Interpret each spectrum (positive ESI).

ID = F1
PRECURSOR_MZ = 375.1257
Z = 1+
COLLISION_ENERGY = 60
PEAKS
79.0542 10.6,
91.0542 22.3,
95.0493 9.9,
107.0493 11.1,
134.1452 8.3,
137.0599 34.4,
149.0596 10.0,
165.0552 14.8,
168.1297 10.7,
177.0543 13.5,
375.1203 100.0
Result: By mass alone: 137.0599 C8H9O2+, 107.0493 C7H7O+, 91.0542 C7H7+. RT = 4.6 min

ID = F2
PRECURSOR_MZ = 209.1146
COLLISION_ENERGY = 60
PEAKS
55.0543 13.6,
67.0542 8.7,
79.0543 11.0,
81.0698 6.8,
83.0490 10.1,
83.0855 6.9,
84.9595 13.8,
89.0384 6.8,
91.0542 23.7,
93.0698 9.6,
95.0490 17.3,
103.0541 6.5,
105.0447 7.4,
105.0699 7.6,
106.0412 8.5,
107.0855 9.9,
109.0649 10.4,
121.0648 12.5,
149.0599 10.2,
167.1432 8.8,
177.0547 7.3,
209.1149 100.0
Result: Fragments: 95.0490 C6H7O+, 91.0542 C7H7+, 55.0543 C4H7+. Ion C10H18NaO3+, likely [M+Na]+ of C10H18O3; structure open. RT = 4.6 min.
Candidates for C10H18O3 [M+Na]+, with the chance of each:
  12% Epomediol, CC1(C)OC2(C)C(O)CC1CC2O
  88% not listed

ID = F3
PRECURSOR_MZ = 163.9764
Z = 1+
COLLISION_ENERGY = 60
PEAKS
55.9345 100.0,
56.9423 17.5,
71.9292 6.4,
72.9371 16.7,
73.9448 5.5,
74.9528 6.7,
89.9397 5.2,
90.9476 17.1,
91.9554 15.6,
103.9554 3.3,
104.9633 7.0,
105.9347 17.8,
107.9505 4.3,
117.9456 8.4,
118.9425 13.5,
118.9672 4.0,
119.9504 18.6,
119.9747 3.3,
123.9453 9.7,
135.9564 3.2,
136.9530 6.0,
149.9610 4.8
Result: Likely inorganic or metal-containing ion. RT = 4.7 min

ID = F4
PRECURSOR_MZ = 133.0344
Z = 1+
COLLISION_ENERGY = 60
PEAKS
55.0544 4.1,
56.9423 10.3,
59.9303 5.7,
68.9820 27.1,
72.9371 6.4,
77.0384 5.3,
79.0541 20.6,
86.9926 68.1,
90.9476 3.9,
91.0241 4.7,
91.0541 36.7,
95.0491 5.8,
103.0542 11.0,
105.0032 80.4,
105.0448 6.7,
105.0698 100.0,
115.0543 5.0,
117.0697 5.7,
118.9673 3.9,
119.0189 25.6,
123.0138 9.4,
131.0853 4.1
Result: Reads as magnesium adduct ion (MgC3H9O4+). The spectrum may be mixed. RT = 4.7 min

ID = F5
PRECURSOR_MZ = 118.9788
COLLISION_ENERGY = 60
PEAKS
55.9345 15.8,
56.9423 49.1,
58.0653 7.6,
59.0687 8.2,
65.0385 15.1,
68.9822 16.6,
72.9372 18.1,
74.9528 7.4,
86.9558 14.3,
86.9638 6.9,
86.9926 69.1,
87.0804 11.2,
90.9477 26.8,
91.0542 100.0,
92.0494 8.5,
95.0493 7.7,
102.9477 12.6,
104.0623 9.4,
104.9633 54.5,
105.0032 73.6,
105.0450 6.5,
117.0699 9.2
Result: Mass differences fit C2H4 to 90.9477, C2H6O to 72.9372. RT = 4.7 min

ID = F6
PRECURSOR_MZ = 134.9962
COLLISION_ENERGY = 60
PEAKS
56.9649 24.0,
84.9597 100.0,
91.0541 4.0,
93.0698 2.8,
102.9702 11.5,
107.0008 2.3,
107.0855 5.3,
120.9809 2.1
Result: Reads as calcium adduct ion (CaC2H7O4+). RT = 4.7 min

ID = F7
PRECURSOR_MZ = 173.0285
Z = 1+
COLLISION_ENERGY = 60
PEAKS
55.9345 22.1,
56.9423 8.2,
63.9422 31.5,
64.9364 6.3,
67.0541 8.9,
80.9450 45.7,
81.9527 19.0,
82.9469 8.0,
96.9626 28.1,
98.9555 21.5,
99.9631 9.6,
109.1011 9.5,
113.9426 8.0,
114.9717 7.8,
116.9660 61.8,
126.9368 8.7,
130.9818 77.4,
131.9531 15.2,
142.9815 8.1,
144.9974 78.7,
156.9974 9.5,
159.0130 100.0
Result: Likely inorganic or metal-containing ion. RT = 4.7 min

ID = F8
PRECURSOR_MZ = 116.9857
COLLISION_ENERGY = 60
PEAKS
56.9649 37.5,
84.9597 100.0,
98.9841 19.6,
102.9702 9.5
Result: Likely inorganic or metal-containing ion. RT = 4.7 min

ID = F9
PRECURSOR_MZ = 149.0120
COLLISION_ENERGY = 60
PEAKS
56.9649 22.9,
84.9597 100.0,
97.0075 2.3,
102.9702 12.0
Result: Reads as calcium adduct ion (CaC3H9O4+). RT = 4.8 min

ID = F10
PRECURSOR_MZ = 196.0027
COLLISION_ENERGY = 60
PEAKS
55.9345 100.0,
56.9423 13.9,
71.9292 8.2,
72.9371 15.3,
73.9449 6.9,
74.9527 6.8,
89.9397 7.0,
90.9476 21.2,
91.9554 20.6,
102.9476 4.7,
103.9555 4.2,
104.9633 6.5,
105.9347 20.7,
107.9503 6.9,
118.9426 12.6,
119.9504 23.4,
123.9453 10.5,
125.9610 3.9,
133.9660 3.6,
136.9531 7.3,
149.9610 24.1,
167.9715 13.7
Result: Likely inorganic or metal-containing ion. RT = 4.8 min

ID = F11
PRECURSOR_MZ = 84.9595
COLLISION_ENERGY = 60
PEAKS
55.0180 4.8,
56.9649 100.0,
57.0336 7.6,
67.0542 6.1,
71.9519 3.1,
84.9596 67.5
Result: Likely inorganic or metal-containing ion. RT = 4.8 min

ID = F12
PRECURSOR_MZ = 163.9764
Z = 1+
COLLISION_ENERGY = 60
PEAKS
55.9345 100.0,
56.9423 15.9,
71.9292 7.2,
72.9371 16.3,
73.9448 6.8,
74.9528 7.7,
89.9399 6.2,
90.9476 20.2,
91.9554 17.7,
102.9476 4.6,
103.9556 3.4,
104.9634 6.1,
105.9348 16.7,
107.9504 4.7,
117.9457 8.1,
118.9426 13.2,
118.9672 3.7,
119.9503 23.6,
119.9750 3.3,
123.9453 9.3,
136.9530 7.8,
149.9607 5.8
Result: Likely inorganic or metal-containing ion. RT = 4.8 min

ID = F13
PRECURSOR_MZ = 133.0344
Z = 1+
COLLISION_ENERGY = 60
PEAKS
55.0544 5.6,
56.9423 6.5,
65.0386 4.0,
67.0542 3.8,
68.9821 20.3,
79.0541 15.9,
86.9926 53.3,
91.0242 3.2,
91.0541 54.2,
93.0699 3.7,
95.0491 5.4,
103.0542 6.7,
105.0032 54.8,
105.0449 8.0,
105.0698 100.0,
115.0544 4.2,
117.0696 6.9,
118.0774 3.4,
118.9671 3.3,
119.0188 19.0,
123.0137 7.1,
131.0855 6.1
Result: Reads as magnesium adduct ion (MgC3H9O4+). The spectrum may be mixed. RT = 4.8 min

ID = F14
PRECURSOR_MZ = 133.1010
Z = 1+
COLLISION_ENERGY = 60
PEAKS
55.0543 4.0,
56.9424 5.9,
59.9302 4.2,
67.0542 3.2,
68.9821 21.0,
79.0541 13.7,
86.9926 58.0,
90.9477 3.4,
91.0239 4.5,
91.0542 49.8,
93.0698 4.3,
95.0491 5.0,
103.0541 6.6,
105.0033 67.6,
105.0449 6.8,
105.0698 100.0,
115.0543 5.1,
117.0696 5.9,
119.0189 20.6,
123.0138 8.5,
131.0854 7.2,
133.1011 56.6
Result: Ion formula C10H13+; adduct and structure open. This scan alone may not settle the call. The spectrum may be mixed. RT = 4.9 min

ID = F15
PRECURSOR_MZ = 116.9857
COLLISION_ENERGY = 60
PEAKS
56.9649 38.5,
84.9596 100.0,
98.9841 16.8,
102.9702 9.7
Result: Likely inorganic or metal-containing ion. RT = 4.9 min

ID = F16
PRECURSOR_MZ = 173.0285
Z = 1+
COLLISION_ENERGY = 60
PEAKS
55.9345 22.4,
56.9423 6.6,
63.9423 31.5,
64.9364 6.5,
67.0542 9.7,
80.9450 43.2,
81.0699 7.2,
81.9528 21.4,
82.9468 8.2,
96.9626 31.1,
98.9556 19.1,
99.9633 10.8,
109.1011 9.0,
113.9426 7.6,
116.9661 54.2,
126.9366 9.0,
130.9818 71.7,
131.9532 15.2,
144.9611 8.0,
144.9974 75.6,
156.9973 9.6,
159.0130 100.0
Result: Likely inorganic or metal-containing ion. RT = 4.9 min

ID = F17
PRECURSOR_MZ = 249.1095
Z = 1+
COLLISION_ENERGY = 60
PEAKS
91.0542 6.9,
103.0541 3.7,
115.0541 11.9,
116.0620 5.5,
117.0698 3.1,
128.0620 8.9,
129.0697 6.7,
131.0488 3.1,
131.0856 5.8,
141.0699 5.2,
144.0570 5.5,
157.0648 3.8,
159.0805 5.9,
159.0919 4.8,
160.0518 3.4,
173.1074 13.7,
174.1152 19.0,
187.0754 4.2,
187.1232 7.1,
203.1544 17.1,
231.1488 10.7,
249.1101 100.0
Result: Ion formula C12H18NaO4+; adduct and structure open. Another ion of the same compound would help confirm this. RT = 4.9 min

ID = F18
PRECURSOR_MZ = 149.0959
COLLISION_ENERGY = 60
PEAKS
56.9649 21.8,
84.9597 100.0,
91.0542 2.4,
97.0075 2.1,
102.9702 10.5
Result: Tentative composition C10H13O+. Some main peaks are unassigned, so the spectrum may be mixed. The spectrum may be mixed. RT = 4.9 min

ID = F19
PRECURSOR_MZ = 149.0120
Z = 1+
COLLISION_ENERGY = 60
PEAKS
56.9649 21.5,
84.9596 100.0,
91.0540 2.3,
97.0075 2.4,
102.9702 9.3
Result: Reads as calcium adduct ion (CaC3H9O4+). RT = 4.9 min

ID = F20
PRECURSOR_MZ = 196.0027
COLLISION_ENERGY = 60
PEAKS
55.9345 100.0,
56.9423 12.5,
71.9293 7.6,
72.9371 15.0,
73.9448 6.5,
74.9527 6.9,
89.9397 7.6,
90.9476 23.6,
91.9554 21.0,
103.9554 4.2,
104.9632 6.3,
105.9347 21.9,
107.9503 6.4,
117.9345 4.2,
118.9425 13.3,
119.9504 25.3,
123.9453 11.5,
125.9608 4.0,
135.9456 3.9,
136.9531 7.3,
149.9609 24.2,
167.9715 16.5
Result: Likely inorganic or metal-containing ion. RT = 4.9 min

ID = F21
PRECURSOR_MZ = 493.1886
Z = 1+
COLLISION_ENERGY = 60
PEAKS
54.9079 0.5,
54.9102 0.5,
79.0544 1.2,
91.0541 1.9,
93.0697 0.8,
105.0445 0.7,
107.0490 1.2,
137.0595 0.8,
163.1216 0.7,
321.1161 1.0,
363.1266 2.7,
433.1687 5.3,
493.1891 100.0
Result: Ion C19H34NaO13+, likely [M+Na]+ of C19H34O13; structure open. This scan alone may not settle the call. RT = 5.0 min

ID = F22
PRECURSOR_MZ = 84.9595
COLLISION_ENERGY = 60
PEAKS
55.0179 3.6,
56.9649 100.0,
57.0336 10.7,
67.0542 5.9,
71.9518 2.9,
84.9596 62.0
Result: Likely inorganic or metal-containing ion. RT = 5.0 min

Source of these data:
Species: Quercus ilex
Mass spectrometer: Thermo Q Exactive Orbitrap
Treatment: combined stress (P. cinnamomi inoculation plus drought)
Material: leaf
Method: positive mode
Time: day 12
Run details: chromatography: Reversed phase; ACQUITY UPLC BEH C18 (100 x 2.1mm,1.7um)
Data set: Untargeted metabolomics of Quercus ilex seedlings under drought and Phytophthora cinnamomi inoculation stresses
